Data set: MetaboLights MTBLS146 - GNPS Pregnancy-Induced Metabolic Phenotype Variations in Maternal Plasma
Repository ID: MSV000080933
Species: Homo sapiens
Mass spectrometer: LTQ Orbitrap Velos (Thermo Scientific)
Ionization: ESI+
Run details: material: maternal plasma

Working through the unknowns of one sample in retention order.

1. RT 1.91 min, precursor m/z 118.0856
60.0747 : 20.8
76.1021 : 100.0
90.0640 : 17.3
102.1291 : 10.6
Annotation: Tentative composition C5H12NO2+. Some main peaks are unassigned, so the spectrum may be mixed.

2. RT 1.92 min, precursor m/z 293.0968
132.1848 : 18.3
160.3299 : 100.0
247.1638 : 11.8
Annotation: Composition C10H17N2O8+; not identified further. A better scan would help confirm this. Some main peaks are unassigned, so the spectrum may be mixed.

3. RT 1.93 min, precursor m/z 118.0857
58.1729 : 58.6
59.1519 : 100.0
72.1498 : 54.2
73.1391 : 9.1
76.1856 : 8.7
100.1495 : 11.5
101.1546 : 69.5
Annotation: Tentative composition C5H12NO2+. A better scan would help confirm this. Some main peaks are unassigned, so the spectrum may be mixed.

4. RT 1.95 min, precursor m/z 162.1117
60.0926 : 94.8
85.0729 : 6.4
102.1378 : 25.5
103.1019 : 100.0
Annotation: Tentative composition C7H16NO3+. A better scan would help confirm this. Some main peaks are unassigned, so the spectrum may be mixed.

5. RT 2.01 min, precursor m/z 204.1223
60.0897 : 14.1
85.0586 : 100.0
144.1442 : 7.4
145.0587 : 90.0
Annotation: Composition C9H18NO4+; not identified further. A better scan would help confirm this. Some main peaks are unassigned, so the spectrum may be mixed.

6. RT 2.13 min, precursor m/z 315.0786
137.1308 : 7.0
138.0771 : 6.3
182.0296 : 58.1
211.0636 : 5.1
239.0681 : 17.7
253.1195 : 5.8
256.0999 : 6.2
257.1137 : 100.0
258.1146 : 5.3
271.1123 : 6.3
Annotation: Tentative composition C10H16N2NaO8+. A better scan would help confirm this. Some main peaks are unassigned, so the spectrum may be mixed.

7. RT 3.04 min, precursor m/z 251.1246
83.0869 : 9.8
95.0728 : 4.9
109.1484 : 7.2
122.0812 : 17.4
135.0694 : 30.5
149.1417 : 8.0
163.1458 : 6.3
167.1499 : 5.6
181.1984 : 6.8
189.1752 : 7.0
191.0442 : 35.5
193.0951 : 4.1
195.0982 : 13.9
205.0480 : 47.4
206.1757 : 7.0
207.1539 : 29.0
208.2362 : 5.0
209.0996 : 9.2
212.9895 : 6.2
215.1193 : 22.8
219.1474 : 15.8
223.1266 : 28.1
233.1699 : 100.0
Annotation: Tentative composition C12H20NaO4+. This ion alone may not settle the call. Some main peaks are unassigned, so the spectrum may be mixed.

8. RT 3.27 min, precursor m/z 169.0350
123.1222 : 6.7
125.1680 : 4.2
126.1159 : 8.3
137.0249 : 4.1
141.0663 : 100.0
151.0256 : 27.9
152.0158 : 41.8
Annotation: Composition C5H5N4O3+; not identified further. A better scan would help confirm this. Some main peaks are unassigned, so the spectrum may be mixed.
